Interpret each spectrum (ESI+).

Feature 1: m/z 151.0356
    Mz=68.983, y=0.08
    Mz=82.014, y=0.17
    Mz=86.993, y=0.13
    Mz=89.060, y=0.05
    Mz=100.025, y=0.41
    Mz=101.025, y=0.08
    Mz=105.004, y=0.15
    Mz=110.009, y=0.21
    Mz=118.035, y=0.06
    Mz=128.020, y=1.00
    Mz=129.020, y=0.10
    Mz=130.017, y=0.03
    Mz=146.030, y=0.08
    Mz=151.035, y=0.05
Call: Probably not a sample metabolite as such: magnesium adduct ion, MgC5H7N2O2+. (p = 0.79). Elutes at 2.8 min.

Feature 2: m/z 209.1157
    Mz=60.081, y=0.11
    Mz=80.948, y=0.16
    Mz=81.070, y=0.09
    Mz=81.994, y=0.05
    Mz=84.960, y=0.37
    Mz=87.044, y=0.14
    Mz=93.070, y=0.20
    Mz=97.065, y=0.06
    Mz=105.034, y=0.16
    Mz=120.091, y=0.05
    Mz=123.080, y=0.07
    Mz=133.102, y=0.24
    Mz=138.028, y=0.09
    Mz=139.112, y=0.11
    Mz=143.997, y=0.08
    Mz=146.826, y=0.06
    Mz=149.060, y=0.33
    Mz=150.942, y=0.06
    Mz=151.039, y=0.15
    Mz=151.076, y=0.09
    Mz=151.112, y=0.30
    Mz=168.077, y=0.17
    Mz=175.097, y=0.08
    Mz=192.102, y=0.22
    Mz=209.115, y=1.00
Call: Tentative composition C10H18NaO3+. The call may need more than this one scan. Elutes at 2.6 min.

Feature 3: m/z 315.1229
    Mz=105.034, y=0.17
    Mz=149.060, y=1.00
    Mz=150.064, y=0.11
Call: [M+H]+ of C18H18O5; best candidate, uncertain: Diethylene glycol dibenzoate, O=C(OCCOCCOC(=O)c1ccccc1)c1ccccc1. (p = 0.68). Elutes at 2.6 min.
Peak assignments: 105.034 C7H5O+; 149.060 C9H9O2+
Candidates for C18H18O5 [M+H]+, with the chance of each: Diethylene glycol dibenzoate, O=C(OCCOCCOC(=O)c1ccccc1)c1ccccc1, p=0.68; something else, p=0.32

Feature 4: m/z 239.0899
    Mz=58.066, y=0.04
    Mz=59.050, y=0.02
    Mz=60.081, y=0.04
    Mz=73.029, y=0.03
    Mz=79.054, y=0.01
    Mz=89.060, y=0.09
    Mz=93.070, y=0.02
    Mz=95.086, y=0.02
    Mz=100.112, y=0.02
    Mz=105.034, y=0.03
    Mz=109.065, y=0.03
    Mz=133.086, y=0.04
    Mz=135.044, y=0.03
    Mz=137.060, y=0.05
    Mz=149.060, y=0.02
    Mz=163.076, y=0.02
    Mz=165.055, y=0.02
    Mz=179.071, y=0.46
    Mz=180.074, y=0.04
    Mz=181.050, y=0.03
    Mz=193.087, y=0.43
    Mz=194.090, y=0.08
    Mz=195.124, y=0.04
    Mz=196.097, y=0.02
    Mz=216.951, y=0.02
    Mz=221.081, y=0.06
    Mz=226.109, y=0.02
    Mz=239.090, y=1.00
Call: Tentative composition C10H16NaO5+. This ion alone may not settle the call. (p = 0.68). Elutes at 2.7 min.
Peak assignments: 73.029 C3H5O2+; 89.060 C4H9O2+; 93.070 C7H9+; 95.086 C7H11+; 105.034 C7H5O+; 109.065 C7H9O+; 133.086 C6H13O3+; 135.044 C8H7O2+; 137.060 C8H9O2+; 163.076 C10H11O2+; 165.055 C9H9O3+; 179.071 C10H11O3+; 239.090 C10H16NaO5+ precursor

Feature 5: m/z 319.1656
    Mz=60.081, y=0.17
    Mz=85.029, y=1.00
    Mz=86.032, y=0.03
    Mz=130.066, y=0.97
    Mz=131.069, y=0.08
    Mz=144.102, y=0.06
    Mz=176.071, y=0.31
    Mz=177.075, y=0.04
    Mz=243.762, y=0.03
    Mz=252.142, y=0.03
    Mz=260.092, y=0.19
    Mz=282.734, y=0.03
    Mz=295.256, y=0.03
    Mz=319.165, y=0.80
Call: [M+H]+ of C17H22N2O4; best candidate, uncertain: C[N+](C)(C)CC(CC(=O)[O-])OC(=O)Cc1c[nH]c2ccccc12. Class: Indoles and derivatives. (p = 0.62). Elutes at 2.6 min.
Peak assignments: 60.081 C3H10N+; 85.029 C4H5O2+; 130.066 C9H8N+; 144.102 C7H14NO2+; 176.071 C10H10NO2+; 260.092 C14H14NO4+; 319.165 C17H23N2O4+ precursor
Candidates for C17H22N2O4 [M+H]+, with the chance of each: C[N+](C)(C)CC(CC(=O)[O-])OC(=O)Cc1c[nH]c2ccccc12, p=0.62; something else, p=0.38

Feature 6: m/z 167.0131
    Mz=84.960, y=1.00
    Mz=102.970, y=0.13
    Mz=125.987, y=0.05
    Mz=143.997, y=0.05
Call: Likely inorganic or metal-containing ion. (p = 0.80). Elutes at 2.7 min.

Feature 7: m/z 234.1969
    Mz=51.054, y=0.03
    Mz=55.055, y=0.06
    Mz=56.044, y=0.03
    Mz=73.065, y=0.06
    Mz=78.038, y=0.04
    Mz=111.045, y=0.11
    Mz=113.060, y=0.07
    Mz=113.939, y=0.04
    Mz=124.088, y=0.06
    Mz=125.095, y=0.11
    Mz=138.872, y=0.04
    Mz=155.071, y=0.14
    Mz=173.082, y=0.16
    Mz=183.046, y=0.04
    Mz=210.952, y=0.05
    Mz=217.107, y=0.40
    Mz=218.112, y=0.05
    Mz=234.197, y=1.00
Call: Low-mass fragments fit 55.055 C4H7+. No confident formula. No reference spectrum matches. Elutes at 2.8 min.

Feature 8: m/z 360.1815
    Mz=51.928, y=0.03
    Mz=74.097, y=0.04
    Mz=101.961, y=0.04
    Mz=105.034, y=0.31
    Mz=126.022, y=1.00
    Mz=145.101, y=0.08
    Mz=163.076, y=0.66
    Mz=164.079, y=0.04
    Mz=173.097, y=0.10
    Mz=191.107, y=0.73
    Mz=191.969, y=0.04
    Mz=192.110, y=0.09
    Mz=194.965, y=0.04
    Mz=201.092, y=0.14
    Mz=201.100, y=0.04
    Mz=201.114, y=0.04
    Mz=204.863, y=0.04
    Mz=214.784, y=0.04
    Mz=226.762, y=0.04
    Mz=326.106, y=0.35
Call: Tentative composition C20H26NO5+. (p = 0.60). Elutes at 2.8 min.
Peak assignments: 105.034 C7H5O+; 145.101 C11H13+; 163.076 C10H11O2+; 173.097 C12H13O+; 191.107 C12H15O2+; 201.092 C13H13O2+
Candidates for C20H22O5 [M+NH4]+, with the chance of each: Di(propylene glycol) dibenzoate, CC(COCC(C)OC(=O)c1ccccc1)OC(=O)c1ccccc1, p=0.11; something else, p=0.89

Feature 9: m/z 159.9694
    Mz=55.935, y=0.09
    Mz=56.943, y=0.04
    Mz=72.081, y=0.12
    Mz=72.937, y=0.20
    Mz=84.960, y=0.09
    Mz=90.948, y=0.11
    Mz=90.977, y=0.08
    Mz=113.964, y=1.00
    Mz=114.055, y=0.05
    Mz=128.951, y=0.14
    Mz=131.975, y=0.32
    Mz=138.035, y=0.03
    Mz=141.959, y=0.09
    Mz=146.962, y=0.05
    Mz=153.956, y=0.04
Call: Likely inorganic or metal-containing ion. (p = 0.80). Elutes at 2.8 min.

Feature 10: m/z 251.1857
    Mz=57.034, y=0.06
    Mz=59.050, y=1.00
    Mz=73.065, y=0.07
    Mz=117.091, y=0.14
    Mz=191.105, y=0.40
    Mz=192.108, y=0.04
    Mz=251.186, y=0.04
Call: [M+H]+ of C12H26O5; best candidate, uncertain: Tetrapropylene glycol, CC(O)COC(C)COC(C)COC(C)CO. Class: Organooxygen compounds. (p = 0.52). Elutes at 2.7 min.
Peak assignments: 57.034 C3H5O+; 59.050 C3H7O+; 73.065 C4H9O+; 117.091 C6H13O2+; 251.186 C12H27O5+ precursor
Candidates for C12H26O5 [M+H]+, with the chance of each: Tetrapropylene glycol, CC(O)COC(C)COC(C)COC(C)CO, p=0.52; CC(O)COC(C)COCC(C)OCC(C)O, p=0.05; 1-[2-[2-(2-hydroxypropoxy)propoxy]propoxy]propan-2-ol, CC(O)COCC(C)OCC(C)OCC(C)O, p=0.05; CC(O)COCC(C)OC(C)COCC(C)O, p=0.05; something else, p=0.33

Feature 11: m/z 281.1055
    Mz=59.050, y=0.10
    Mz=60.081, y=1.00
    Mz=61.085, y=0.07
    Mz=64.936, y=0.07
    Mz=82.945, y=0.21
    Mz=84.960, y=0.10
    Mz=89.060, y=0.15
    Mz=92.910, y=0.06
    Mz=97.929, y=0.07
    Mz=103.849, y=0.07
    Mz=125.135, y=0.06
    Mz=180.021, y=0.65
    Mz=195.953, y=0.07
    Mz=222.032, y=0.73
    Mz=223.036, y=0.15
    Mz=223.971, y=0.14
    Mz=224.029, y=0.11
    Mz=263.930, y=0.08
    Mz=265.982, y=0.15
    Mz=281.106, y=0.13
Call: Ion C14H18ClN2O2+, likely [M]+ of C14H18ClN2O2; structure open. (p = 0.79). Elutes at 2.7 min.
Peak assignments: 59.050 C3H7O+; 60.081 C3H10N+; 180.021 C9H7ClNO+; 222.032 C11H9ClNO2+; 281.106 C14H18ClN2O2+ precursor
Candidates for C14H18ClN2O2 [M]+, with the chance of each: C[N+](C)(C)C(Cc1c[nH]c2ccc(Cl)cc12)C(=O)O (in silico), p=0.08; C[N+](C)(C)C(Cc1c[nH]c2c(Cl)cccc12)C(=O)O (in silico), p=0.08; something else, p=0.84

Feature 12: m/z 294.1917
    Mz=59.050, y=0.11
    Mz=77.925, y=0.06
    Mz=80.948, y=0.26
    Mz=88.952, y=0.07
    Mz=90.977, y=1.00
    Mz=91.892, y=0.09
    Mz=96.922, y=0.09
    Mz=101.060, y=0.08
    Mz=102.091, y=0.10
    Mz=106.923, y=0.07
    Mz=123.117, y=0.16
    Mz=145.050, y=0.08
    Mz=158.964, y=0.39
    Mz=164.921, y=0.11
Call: Likely inorganic or metal-containing ion. (p = 0.80). Elutes at 2.8 min.

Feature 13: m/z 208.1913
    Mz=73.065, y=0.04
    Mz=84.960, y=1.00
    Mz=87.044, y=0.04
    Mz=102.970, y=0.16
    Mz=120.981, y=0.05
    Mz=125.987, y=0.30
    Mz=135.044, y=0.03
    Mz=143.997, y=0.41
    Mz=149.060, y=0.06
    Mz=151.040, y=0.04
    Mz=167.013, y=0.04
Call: Tentative composition C10H26NO3+. The call may need more than this one scan. Much of the strong signal is not assigned to this ion. Elutes at 2.8 min.

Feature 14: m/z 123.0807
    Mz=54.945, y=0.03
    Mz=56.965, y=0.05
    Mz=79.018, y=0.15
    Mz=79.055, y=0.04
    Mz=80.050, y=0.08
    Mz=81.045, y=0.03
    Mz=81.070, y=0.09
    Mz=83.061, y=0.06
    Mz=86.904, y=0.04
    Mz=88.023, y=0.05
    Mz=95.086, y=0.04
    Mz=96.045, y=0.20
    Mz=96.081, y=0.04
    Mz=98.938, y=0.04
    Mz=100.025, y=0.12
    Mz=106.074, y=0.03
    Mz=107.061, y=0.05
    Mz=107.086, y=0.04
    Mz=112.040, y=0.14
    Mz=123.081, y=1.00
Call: Ion formula C8H11O+; adduct and structure open. May be an in-source fragment. Elutes at 2.7 min.

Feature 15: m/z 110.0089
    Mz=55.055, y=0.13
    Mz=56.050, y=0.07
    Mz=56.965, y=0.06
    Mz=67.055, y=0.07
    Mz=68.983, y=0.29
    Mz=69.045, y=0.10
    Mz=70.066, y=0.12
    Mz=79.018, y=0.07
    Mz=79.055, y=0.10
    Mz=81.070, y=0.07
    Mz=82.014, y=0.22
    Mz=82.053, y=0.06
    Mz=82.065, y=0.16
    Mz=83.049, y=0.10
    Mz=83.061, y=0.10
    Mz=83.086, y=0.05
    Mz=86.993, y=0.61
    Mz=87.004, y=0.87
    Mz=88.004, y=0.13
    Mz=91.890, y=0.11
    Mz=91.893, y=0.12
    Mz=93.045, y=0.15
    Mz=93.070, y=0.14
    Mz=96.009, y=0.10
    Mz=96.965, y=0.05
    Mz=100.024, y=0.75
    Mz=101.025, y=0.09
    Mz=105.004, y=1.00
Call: Probably not a sample metabolite as such: magnesium adduct ion, MgC3H4NO2+. (p = 0.79). Elutes at 2.7 min.

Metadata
Organism: Homo sapiens
Mass spectrometer: Q Exactive
Material: serum
Data set: U19 T1000 Serum Untargeted Metabolomics
